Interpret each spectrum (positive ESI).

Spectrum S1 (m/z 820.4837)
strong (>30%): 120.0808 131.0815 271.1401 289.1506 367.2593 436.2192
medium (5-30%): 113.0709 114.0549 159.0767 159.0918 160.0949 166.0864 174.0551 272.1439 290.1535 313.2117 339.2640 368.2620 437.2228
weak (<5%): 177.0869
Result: Small ions: 159.0918 C10H11N2+, 159.0767 C6H11N2O3+, 131.0815 C5H11N2O2+, 120.0808 C8H10N+, 114.0549 C5H8NO2+, 113.0709 C5H9N2O+. No confident formula. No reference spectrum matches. Eluted at 325 s.

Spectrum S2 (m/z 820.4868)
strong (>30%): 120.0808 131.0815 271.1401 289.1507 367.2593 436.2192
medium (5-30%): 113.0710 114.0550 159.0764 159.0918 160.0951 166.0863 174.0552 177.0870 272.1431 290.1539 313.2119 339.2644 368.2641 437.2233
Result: Small ions: 159.0918 C10H11N2+, 159.0764 C6H11N2O3+, 131.0815 C5H11N2O2+, 120.0808 C8H10N+, 114.0550 C5H8NO2+, 113.0710 C5H9N2O+. No confident formula. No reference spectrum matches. Eluted at 324 s.

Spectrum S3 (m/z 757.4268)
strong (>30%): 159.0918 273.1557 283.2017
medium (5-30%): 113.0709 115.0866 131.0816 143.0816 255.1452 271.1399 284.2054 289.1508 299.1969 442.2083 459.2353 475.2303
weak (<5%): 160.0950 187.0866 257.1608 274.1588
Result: Small ions: 159.0918 C10H11N2+, 143.0816 C6H11N2O2+, 131.0816 C5H11N2O2+, 115.0866 C5H11N2O+, 113.0709 C5H9N2O+. Formula candidates: C41H61N2O11+ (92% of fragment height). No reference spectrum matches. Eluted at 315 s.

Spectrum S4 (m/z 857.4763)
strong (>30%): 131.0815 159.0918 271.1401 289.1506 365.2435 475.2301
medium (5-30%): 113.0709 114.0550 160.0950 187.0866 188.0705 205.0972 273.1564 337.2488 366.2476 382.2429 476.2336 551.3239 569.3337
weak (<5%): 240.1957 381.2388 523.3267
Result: Small ions: 159.0918 C10H11N2+, 131.0815 C5H11N2O2+, 114.0550 C5H8NO2+, 113.0709 C5H9N2O+. No confident formula. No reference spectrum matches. Eluted at 315 s.

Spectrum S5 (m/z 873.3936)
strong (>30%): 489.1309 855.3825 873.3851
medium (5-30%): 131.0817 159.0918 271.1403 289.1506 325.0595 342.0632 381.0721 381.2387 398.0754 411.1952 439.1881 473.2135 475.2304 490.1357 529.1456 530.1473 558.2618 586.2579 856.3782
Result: Losses from the precursor: H2O to 855.3825. Small ions: 159.0918 C10H11N2+, 131.0817 C5H11N2O2+. No confident formula. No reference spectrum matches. Eluted at 325 s.

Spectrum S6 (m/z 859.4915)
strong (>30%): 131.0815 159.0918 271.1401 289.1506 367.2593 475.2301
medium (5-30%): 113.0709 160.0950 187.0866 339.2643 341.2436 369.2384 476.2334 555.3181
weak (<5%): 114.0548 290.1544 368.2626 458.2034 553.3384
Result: Small ions: 159.0918 C10H11N2+, 131.0815 C5H11N2O2+, 113.0709 C5H9N2O+. No confident formula. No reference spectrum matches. Eluted at 312 s.

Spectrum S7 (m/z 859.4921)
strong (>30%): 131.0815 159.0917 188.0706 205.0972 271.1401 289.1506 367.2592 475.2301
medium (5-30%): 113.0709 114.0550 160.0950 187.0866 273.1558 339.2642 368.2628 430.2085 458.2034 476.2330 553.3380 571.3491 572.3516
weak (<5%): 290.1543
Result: Small ions: 159.0917 C10H11N2+, 131.0815 C5H11N2O2+, 114.0550 C5H8NO2+, 113.0709 C5H9N2O+. No confident formula. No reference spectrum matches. Eluted at 326 s.

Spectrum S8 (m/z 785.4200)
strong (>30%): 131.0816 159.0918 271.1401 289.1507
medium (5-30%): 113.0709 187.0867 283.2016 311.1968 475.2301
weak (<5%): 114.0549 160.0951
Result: Small ions: 159.0918 C10H11N2+, 131.0816 C5H11N2O2+, 113.0709 C5H9N2O+. No confident formula. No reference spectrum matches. Eluted at 325 s.

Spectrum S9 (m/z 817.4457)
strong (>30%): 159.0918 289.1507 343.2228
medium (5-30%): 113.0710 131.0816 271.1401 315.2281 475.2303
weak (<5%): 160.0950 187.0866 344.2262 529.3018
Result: Small ions: 159.0918 C10H11N2+, 131.0816 C5H11N2O2+, 113.0710 C5H9N2O+. No confident formula. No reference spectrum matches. Eluted at 318 s.

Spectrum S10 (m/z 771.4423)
strong (>30%): 442.2084 459.2350
medium (5-30%): 159.0917 [C10H11N2+] 170.0600 [C11H8NO+] 273.1558 460.2379
weak (<5%): 131.0815 [C5H11N2O2+] 313.2121 414.2134 443.2127
Result: Tentative composition C38H59N8O9+. (p = 0.56). Eluted at 326 s.

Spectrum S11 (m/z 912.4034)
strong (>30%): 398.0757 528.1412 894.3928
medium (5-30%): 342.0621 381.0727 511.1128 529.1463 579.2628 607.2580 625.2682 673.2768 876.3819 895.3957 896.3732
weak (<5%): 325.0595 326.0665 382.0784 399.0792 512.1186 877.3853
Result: Losses from the precursor: H2O to 894.3928, 2 H2O to 876.3819. No confident formula. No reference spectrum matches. Eluted at 317 s.

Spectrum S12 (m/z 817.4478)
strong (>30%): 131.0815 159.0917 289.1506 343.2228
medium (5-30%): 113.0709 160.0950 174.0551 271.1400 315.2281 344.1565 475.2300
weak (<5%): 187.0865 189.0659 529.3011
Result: Small ions: 159.0917 C10H11N2+, 131.0815 C5H11N2O2+, 113.0709 C5H9N2O+. No confident formula. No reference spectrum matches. Eluted at 323 s.

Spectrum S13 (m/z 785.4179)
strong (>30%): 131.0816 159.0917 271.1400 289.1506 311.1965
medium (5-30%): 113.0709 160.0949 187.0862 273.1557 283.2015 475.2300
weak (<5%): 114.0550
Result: Small ions: 159.0917 C10H11N2+, 131.0816 C5H11N2O2+, 113.0709 C5H9N2O+. No confident formula. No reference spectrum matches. Eluted at 323 s.

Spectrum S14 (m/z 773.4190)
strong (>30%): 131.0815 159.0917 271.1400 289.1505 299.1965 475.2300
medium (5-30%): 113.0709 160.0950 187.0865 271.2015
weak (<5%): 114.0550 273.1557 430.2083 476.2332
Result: Small ions: 159.0917 C10H11N2+, 131.0815 C5H11N2O2+, 113.0709 C5H9N2O+. No confident formula. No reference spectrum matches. Eluted at 315 s.

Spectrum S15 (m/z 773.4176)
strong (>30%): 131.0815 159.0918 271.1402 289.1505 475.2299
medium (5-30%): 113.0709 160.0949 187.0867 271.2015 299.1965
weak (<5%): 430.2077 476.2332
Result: Small ions: 159.0918 C10H11N2+, 131.0815 C5H11N2O2+, 113.0709 C5H9N2O+. No confident formula. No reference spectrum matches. Eluted at 322 s.

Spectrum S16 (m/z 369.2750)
strong (>30%): 252.2321 [C16H30NO+] 280.2270 [C17H30NO2+]
medium (5-30%): 123.0416 123.0804 [C8H11O+] 161.0920 [C6H13N2O3+] 209.0785 217.1952 [C16H25+] 235.2058 [C16H27O+] 253.2354
weak (<5%): 196.1695 [C12H22NO+] 281.2299 285.1118
Result: Ion C20H37N2O4+, likely [M+H]+ of C20H36N2O4; structure open. (p = 0.84). Eluted at 322 s.

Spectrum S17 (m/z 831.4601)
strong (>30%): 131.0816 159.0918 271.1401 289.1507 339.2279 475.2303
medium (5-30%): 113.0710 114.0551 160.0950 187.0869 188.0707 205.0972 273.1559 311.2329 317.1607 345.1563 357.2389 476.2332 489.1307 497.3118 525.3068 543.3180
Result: Small ions: 159.0918 C10H11N2+, 131.0816 C5H11N2O2+, 114.0551 C5H8NO2+, 113.0710 C5H9N2O+. No confident formula. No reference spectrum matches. Eluted at 314 s.

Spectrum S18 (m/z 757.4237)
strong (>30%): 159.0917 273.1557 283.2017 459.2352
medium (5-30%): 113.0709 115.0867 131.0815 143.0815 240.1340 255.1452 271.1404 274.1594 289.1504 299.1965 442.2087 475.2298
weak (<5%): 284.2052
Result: Small ions: 159.0917 C10H11N2+, 143.0815 C6H11N2O2+, 131.0815 C5H11N2O2+, 115.0867 C5H11N2O+, 113.0709 C5H9N2O+. No confident formula. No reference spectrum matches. Eluted at 311 s.

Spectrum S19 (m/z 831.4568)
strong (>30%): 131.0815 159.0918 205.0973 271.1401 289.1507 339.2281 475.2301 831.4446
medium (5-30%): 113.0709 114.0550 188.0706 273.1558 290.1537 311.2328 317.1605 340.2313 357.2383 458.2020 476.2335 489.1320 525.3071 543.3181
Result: Small ions: 159.0918 C10H11N2+, 131.0815 C5H11N2O2+, 114.0550 C5H8NO2+, 113.0709 C5H9N2O+. No confident formula. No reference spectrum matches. Eluted at 313 s.

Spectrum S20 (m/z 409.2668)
strong (>30%): 409.2675 [precursor]
medium (5-30%): 248.1985 [C14H27NNaO+] 320.2197 [C17H31NNaO3+] 338.2301 [C17H33NNaO4+]
weak (<5%): 101.0596 [C5H9O2+] 109.0649 [C7H9O+] 111.0805 [C7H11O+] 112.0369 [C3H7NNaO2+] 113.0597 [C6H9O2+] 115.0755 [C6H11O2+] 121.1012 [C9H13+] 123.0805 [C8H11O+] 131.0703 [C6H11O3+] 137.0961 [C9H13O+] 169.0860 [C9H13O3+] 319.2360 [C17H32N2NaO2+] 321.2226 339.2330 391.2569 [C20H36N2NaO4+]
Result: Ion C20H38N2NaO5+, likely [M+Na]+ of C20H38N2O5; structure open. Likely class: Carboxylic acids and derivatives. (p = 0.83). Eluted at 327 s.

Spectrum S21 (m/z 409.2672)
strong (>30%): 409.2674 [precursor]
medium (5-30%): 248.1985 [C14H27NNaO+] 320.2195 [C17H31NNaO3+] 338.2301 [C17H33NNaO4+]
weak (<5%): 101.0597 [C5H9O2+] 109.0649 [C7H9O+] 111.0805 [C7H11O+] 112.0369 [C3H7NNaO2+] 113.0597 [C6H9O2+] 115.0754 [C6H11O2+] 123.0806 [C8H11O+] 131.0703 [C6H11O3+] 169.0859 [C9H13O3+] 339.2336 391.2572 [C20H36N2NaO4+]
Result: Ion C20H38N2NaO5+, likely [M+Na]+ of C20H38N2O5; structure open. Likely class: Carboxylic acids and derivatives. (p = 0.83). Eluted at 322 s.

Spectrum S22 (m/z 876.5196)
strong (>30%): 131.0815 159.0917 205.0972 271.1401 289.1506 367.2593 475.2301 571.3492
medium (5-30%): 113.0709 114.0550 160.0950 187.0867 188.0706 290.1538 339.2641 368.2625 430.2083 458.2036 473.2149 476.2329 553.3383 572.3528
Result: Small ions: 159.0917 C10H11N2+, 131.0815 C5H11N2O2+, 114.0550 C5H8NO2+, 113.0709 C5H9N2O+. No confident formula. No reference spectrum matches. Eluted at 320 s.

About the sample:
Organism: Streptomyces sp.
Acquired on: Q Exactive
Sample: time: 14 days; medium: ISP-2 agar; extract: methanol; material: culture extract; method: C18 reversed phase, positive mode DDA, Q Exactive
Data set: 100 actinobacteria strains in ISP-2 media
